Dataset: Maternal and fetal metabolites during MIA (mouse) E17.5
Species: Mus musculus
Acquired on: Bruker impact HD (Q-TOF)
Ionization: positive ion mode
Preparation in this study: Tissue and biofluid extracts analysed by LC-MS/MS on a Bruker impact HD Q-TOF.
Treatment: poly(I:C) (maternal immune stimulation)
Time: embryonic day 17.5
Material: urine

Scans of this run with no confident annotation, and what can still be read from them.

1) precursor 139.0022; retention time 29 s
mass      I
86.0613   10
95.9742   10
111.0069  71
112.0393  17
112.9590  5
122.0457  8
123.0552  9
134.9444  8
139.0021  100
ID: Ion formula probably C6H3O4+. Possibly formed in the source. Estimated probability 0.52.
Fragment ions: 111.0069: C5H3O3+ loss of CO; 139.0021: precursor

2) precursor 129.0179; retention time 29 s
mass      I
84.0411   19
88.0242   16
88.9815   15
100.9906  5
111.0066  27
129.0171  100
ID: Ion formula probably C5H5O4+. Possibly formed in the source.

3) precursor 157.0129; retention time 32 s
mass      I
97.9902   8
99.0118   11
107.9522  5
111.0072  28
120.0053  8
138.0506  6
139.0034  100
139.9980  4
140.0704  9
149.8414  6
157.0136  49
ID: Ion C6H5O5+, likely [M+H]+ of C6H4O5; structure open. Estimated probability 0.90.
Fragment ions: 111.0072: C5H3O3+ loss of CH2O2; 157.0136: precursor
